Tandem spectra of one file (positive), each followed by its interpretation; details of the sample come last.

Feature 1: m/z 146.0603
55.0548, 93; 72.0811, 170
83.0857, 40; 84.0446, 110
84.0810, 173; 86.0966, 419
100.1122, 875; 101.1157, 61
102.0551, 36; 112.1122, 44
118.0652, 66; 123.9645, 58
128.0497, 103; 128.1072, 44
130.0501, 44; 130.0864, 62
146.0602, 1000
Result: The ion is C9H8NO+. A better scan would help confirm this. Much of the strong signal is not assigned to this ion. RT 43 s.

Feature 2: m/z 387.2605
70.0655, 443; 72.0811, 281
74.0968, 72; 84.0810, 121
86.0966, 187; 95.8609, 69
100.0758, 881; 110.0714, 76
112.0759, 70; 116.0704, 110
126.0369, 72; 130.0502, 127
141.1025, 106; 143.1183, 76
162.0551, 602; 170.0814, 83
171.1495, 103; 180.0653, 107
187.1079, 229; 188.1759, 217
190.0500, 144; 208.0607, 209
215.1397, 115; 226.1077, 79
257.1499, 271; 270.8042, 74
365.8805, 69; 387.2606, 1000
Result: Tentative composition C18H35N4O5+. (p = 0.61). RT 36 s.
Annotated peaks: 70.0655 C4H8N+; 72.0811 C4H10N+; 74.0968 C4H12N+; 84.0810 C5H10N+; 86.0966 C5H12N+; 100.0758 C5H10NO+; 110.0714 C5H8N3+; 112.0759 C6H10NO+; 116.0704 C5H10NO2+; 130.0502 C5H8NO3+; 141.1025 C7H13N2O+; 143.1183 C7H15N2O+; 162.0551 C9H8NO2+; 170.0814 C8H12NO3+; 171.1495 C9H19N2O+; 180.0653 C9H10NO3+; 187.1079 C8H15N2O3+; 188.1759 C9H22N3O+; 190.0500 C10H8NO3+; 208.0607 C10H10NO4+; 215.1397 C10H19N2O3+; 226.1077 C11H16NO4+; 257.1499 C12H21N2O4+; 387.2606 C18H35N4O5+ (precursor)

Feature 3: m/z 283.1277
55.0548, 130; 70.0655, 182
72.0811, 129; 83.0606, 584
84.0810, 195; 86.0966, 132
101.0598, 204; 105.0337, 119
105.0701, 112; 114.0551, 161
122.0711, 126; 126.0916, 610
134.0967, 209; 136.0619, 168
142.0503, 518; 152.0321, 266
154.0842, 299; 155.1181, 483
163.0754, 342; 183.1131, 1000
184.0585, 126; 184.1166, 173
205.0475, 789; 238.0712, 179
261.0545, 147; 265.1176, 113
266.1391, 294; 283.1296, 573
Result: Tentative composition C11H20N2NaO5+. Another ion of the same compound would help confirm this. (p = 0.55). RT 59 s.
Annotated peaks: 55.0548 C4H7+; 70.0655 C4H8N+; 72.0811 C4H10N+; 83.0606 C4H7N2+; 84.0810 C5H10N+; 86.0966 C5H12N+; 101.0598 C5H9O2+; 105.0337 C7H5O+; 105.0701 C8H9+; 114.0551 C5H8NO2+; 126.0916 C7H12NO+; 134.0967 C9H12N+; 142.0503 C6H8NO3+; 152.0321 C5H7NNaO3+; 154.0842 C6H13NNaO2+; 155.1181 C8H15N2O+; 163.0754 C10H11O2+; 183.1131 C9H15N2O2+; 184.0585 C6H11NNaO4+; 283.1296 C11H20N2NaO5+ (precursor)

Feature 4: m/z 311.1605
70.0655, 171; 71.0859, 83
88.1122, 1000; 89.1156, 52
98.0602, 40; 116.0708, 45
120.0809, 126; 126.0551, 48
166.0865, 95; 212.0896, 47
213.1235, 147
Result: Ion C15H23N2O5+, likely [M+H]+ of C15H22N2O5; structure open. (p = 0.75). RT 29 s.
Annotated peaks: 70.0655 C4H8N+; 71.0859 C5H11+; 88.1122 C5H14N+; 98.0602 C5H8NO+; 116.0708 C5H10NO2+; 120.0809 C8H10N+; 126.0551 C6H8NO2+; 166.0865 C9H12NO2+; 213.1235 C10H17N2O3+
Possible structures for C15H22N2O5 [M+H]+ (probability): 0.40 NCCCCC(NC(Cc1ccc(O)cc1)C(=O)O)C(=O)O; 0.23 NC(CCCCNC(Cc1ccc(O)cc1)C(=O)O)C(=O)O; 0.37 none of these

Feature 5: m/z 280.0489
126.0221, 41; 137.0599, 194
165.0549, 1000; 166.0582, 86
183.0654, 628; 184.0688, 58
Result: Tentative composition C9H14NO7S+. Much of the strong signal is not assigned to this ion. RT 54 s.

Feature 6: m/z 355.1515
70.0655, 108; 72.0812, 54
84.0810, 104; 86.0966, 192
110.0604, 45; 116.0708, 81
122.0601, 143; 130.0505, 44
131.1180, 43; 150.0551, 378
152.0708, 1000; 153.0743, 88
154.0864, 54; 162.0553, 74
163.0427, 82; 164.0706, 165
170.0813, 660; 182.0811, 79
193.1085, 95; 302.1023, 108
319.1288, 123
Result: Ion C16H23N2O7+, likely [M+H]+ of C16H22N2O7; structure open. (p = 0.80). RT 47 s.
Annotated peaks: 70.0655 C4H8N+; 72.0812 C4H10N+; 84.0810 C5H10N+; 86.0966 C5H12N+; 110.0604 C6H8NO+; 116.0708 C5H10NO2+; 122.0601 C7H8NO+; 130.0505 C5H8NO3+; 131.1180 C6H15N2O+; 150.0551 C8H8NO2+; 152.0708 C8H10NO2+; 154.0864 C8H12NO2+; 162.0553 C9H8NO2+; 164.0706 C9H10NO2+; 170.0813 C8H12NO3+; 182.0811 C9H12NO3+; 302.1023 C16H16NO5+; 319.1288 C16H19N2O5+

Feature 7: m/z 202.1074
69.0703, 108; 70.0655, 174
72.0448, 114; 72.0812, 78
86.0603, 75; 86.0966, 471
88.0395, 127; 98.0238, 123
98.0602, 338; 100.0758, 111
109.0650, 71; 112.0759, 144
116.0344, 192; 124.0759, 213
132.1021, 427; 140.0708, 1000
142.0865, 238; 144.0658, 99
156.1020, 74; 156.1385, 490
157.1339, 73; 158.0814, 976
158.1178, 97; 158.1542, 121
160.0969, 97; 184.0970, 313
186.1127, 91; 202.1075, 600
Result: Losses from the precursor: H2O to 184.0970, C2H4O2 to 142.0865, C5H8O4 to 70.0655. Fragments with one fitting formula: 160.0969 C7H14NO3+, 158.1178 C8H16NO2+, 158.0814 C7H12NO3+, 156.1020 C8H14NO2+, 144.0658 C6H10NO3+, 142.0865 C7H12NO2+, 140.0708 C7H10NO2+, 132.1021 C6H14NO2+, 124.0759 C7H10NO+, 116.0344 C4H6NO3+, 112.0759 C6H10NO+, 109.0650 C7H9O+, 100.0758 C5H10NO+, 98.0602 C5H8NO+, 98.0238 C4H4NO2+, 88.0395 C3H6NO2+, 86.0966 C5H12N+, 86.0603 C4H8NO+, 72.0812 C4H10N+, 72.0448 C3H6NO+, 70.0655 C4H8N+, 69.0703 C5H9+. Often a marker: 86.0966 (leucine or isoleucine immonium), 70.0655 (proline immonium); isomers are possible. RT 34 s.

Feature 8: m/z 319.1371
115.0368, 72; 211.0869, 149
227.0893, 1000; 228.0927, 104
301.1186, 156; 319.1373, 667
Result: Ion C12H24NaO8+, likely [M+Na]+ of C12H24O8; structure open. A better scan would help confirm this. (p = 0.84). RT 38 s.
Annotated peaks: 115.0368 C3H8NaO3+; 227.0893 C9H16NaO5+; 319.1373 C12H24NaO8+ (precursor)

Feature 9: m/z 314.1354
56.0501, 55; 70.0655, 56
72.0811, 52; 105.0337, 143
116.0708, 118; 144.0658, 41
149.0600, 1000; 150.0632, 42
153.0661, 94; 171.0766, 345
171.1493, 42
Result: Formula candidates: C13H20N3O6+ 0.32. Fragments with one fitting formula: 171.0766 C7H11N2O3+, 153.0661 C7H9N2O2+, 116.0708 C5H10NO2+, 72.0811 C4H10N+, 70.0655 C4H8N+, 56.0501 C3H6N+. RT 57 s.

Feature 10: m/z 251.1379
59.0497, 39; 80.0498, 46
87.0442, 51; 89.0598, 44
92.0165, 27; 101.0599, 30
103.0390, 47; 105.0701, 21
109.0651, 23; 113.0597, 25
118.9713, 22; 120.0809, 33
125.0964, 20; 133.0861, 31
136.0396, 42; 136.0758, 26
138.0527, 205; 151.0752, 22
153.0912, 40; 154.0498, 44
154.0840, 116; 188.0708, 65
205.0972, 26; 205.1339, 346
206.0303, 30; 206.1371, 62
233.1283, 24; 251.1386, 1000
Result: Fragments with one fitting formula: 154.0498 C7H8NO3+, 153.0912 C9H13O2+, 136.0758 C8H10NO+, 125.0964 C8H13O+, 120.0809 C8H10N+, 113.0597 C6H9O2+, 109.0651 C7H9O+, 105.0701 C8H9+, 103.0390 C4H7O3+, 101.0599 C5H9O2+, 89.0598 C4H9O2+, 87.0442 C4H7O2+, 80.0498 C5H6N+, 59.0497 C3H7O+. RT 63 s.

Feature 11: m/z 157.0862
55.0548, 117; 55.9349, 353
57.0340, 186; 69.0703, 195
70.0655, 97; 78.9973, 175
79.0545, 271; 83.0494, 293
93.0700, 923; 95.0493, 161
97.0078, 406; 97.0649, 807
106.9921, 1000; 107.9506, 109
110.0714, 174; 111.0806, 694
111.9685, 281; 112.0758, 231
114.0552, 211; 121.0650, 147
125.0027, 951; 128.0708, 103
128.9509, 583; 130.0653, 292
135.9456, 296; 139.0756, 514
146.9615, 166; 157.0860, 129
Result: Ion C8H13O3+, likely [M+H]+ of C8H12O3; structure open. RT 55 s.

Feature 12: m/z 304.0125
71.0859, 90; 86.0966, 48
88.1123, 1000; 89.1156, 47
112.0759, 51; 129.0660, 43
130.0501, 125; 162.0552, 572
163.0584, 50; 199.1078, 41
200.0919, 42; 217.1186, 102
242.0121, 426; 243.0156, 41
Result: Fragments with one fitting formula: 130.0501 C5H8NO3+, 88.1123 C5H14N+, 71.0859 C5H11+. RT 28 s.

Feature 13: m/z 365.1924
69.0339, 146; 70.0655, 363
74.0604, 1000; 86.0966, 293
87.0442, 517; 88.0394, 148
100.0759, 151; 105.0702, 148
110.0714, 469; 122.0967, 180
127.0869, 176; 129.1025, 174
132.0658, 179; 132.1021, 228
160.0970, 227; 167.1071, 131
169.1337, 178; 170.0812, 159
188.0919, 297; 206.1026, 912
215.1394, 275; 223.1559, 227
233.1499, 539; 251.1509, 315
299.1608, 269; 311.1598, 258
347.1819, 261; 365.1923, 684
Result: Ion C15H29N2O8+, likely [M+H]+ of C15H28N2O8; structure open. (p = 0.81). RT 42 s.
Annotated peaks: 69.0339 C4H5O+; 70.0655 C4H8N+; 74.0604 C3H8NO+; 86.0966 C5H12N+; 87.0442 C4H7O2+; 88.0394 C3H6NO2+; 100.0759 C5H10NO+; 105.0702 C8H9+; 122.0967 C8H12N+; 127.0869 C6H11N2O+; 129.1025 C6H13N2O+; 132.0658 C5H10NO3+; 132.1021 C6H14NO2+; 160.0970 C7H14NO3+; 167.1071 C10H15O2+; 169.1337 C9H17N2O+; 170.0812 C8H12NO3+; 188.0919 C8H14NO4+; 206.1026 C8H16NO5+; 215.1394 C10H19N2O3+; 233.1499 C10H21N2O4+; 299.1608 C14H23N2O5+; 311.1598 C15H23N2O5+; 347.1819 C15H27N2O7+; 365.1923 C15H29N2O8+ (precursor)

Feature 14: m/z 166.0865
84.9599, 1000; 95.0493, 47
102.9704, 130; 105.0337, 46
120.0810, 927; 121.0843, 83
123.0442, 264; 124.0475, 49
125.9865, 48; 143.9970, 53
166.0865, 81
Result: Likely Phenylalanine, NC(Cc1ccccc1)C(=O)O (C9H11NO2, [M+H]+). (p = 0.71). RT 39 s.
Annotated peaks: 95.0493 C6H7O+; 105.0337 C7H5O+; 120.0810 C8H10N+ phenylalanine immonium; 123.0442 C7H7O2+; 166.0865 C9H12NO2+ (precursor)
Possible structures for C9H11NO2 [M+H]+ (probability): 0.71 Phenylalanine, NC(Cc1ccccc1)C(=O)O; 0.29 none of these

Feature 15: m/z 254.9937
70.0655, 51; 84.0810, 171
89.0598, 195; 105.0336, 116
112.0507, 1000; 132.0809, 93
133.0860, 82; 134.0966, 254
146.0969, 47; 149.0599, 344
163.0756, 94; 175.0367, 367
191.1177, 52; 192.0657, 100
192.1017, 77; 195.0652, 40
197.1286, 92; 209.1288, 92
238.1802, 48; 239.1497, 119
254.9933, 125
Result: Losses from the precursor: SO3 to 175.0367. RT 56 s.

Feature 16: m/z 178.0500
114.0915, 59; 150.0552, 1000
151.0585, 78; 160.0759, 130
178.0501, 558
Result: Ion C9H8NO3+, likely [M+H]+ of C9H7NO3; structure open. (p = 0.86). RT 35 s.
Annotated peaks: 150.0552 C8H8NO2+; 178.0501 C9H8NO3+ (precursor)

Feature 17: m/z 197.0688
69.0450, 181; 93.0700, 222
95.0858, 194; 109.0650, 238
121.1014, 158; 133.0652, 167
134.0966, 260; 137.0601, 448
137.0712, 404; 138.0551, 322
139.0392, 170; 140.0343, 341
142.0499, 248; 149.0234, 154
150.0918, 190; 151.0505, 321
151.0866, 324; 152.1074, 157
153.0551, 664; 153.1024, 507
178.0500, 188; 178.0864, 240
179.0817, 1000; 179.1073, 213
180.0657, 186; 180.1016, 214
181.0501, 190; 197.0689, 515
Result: Fragments with one fitting formula: 153.0551 C8H9O3+, 142.0499 C6H8NO3+, 140.0343 C6H6NO3+, 139.0392 C7H7O3+, 138.0551 C7H8NO2+, 137.0601 C8H9O2+, 93.0700 C7H9+, 69.0450 C3H5N2+. RT 55 s.

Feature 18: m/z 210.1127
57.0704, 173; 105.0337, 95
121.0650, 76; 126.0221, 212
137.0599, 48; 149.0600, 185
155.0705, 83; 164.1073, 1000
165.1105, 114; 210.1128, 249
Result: Likely 2-(2-hydroxyethylamino)-3-phenylpropanoic acid, O=C(O)C(Cc1ccccc1)NCCO (C11H15NO3, [M+H]+). Likely class: Carboxylic acids and derivatives. (p = 0.71). RT 32 s.
Annotated peaks: 57.0704 C4H9+; 105.0337 C7H5O+; 121.0650 C8H9O+; 137.0599 C8H9O2+; 149.0600 C9H9O2+; 155.0705 C8H11O3+; 164.1073 C10H14NO+; 210.1128 C11H16NO3+ (precursor)
Possible structures for C11H15NO3 [M+H]+ (probability): 0.71 2-(2-hydroxyethylamino)-3-phenylpropanoic acid, O=C(O)C(Cc1ccccc1)NCCO; 0.29 none of these

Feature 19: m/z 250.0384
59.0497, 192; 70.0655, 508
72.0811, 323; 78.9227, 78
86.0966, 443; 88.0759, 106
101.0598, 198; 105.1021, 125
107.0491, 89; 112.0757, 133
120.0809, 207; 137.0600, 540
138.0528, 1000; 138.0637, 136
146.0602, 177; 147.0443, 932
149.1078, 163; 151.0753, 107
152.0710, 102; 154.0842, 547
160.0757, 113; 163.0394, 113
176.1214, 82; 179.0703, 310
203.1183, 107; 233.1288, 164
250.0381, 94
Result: Fragments with one fitting formula: 152.0710 C8H10NO2+, 112.0757 C6H10NO+, 107.0491 C7H7O+, 101.0598 C5H9O2+, 88.0759 C4H10NO+, 72.0811 C4H10N+, 70.0655 C4H8N+, 59.0497 C3H7O+. Often a marker: 70.0655 (proline immonium); isomers are possible. RT 56 s.

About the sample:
Sample origin: Mus musculus
Acquired on: Q Exactive
Method: C18 positive mode DDA Q Exactive
Material: feces
Project: Maternal Infant Mouse Antibiotics
Keywords: antibiotics, milk
Accession: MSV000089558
